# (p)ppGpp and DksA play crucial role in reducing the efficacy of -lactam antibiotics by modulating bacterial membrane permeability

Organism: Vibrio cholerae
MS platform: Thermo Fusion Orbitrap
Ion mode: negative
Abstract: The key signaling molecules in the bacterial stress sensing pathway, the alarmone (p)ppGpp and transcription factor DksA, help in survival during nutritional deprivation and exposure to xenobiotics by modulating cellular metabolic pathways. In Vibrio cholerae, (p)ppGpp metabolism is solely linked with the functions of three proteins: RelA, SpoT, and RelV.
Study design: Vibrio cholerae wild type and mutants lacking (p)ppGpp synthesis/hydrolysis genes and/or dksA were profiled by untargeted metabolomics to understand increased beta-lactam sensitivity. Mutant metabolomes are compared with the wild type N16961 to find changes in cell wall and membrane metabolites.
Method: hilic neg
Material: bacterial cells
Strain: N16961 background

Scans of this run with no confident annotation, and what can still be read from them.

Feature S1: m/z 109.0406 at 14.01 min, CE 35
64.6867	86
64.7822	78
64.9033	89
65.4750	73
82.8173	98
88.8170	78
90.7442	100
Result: Composition C5H5N2O-; not identified further. This scan alone may not settle the call. Much of the strong signal is not assigned to this ion. The spectrum may be mixed.

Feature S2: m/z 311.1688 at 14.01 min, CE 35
59.0134	53	C2H3O2-
149.9818	18
149.9877	21
183.0119	27	C8H7O3S-
207.9353	16
311.1683	100	C17H27O3S- (precursor)
Result: Ion formula probably C17H27O3S-. The spectrum may be mixed.

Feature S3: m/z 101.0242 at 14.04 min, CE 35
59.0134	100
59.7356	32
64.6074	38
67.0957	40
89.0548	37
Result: Ion formula probably C4H5O3-. Much of the strong signal is not assigned to this ion.

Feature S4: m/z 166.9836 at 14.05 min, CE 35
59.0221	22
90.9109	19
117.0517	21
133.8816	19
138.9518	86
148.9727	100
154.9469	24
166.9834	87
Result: Likely inorganic or metal-containing ion.

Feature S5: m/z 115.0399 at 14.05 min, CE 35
59.0134	100	C2H3O2- (C3H4O lost)
71.0497	72	C4H7O- (CO2 lost)
83.9671	54
87.8920	57
Result: C5H7O3-; most likely C5H8O3 as [M-H]-. No structure assigned. The spectrum may be mixed.
Ranked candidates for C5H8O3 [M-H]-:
- 5-oxopentanoate, O=CCCCC(=O)O, p=0.30
- Ethyl pyruvate, CCOC(=O)C(C)=O, p=0.17
- 2-(1-hydroxycyclopropyl)acetic acid, O=C(O)CC1(O)CC1, p=0.06
- something else, p=0.47

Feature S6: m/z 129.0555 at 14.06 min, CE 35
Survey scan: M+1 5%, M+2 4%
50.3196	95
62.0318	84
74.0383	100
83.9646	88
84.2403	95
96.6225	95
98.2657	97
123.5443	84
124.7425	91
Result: Ion formula probably C6H9O3-. This scan alone may not settle the call. Much of the strong signal is not assigned to this ion.

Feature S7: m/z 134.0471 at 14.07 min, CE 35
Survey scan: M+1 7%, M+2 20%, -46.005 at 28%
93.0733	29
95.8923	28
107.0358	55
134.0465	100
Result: Composition C5H4N5-; not identified further.

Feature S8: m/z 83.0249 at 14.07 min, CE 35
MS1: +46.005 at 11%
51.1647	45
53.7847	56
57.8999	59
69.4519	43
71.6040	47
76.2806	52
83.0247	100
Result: Composition C3H3N2O-; not identified further. This scan alone may not settle the call. Much of the strong signal is not assigned to this ion.

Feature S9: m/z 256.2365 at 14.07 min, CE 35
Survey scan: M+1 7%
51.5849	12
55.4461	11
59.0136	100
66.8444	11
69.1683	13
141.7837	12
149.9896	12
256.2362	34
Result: Composition C16H31O2-; not identified further. The selected precursor is its M+1 isotope peak.

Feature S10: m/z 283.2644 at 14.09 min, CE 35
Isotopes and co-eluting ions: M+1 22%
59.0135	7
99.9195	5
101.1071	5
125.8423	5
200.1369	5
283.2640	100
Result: Composition C18H35O2-; not identified further.

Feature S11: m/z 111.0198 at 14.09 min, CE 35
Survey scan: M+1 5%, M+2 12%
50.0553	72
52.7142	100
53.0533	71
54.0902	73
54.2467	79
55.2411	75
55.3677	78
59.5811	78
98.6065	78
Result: Composition C4H3N2O2-; not identified further. This scan alone may not settle the call. Much of the strong signal is not assigned to this ion.

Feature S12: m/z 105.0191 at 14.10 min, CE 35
59.0135	100	C2H3O2- (CH2O2 lost)
Result: Ion formula probably C3H5O4-.

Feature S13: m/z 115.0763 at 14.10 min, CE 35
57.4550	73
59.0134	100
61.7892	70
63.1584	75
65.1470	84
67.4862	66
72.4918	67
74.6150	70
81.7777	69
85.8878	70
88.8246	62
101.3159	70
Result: Composition C6H11O2-; not identified further. This scan alone may not settle the call. Much of the strong signal is not assigned to this ion. The spectrum may be mixed.

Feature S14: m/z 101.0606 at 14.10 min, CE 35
57.0340	87	C3H5O- (C2H4O lost)
59.0134	100	C2H3O2- (C3H6 lost)
62.8957	77
101.0603	91	C5H9O2- (precursor)
Result: C5H9O2-; most likely C5H10O2 as [M-H]-. No structure assigned. The spectrum may be mixed.
Ranked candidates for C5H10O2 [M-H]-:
- 1,2-dimethylcyclopropane-1,2-diol, CC1(O)CC1(C)O, p=0.18
- 3-methylbut-1-ene-1,1-diol, CC(C)C=C(O)O, p=0.05
- something else, p=0.77

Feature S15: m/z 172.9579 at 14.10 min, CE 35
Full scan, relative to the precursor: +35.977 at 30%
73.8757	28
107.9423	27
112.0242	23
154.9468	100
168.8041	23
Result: Likely inorganic or metal-containing ion.
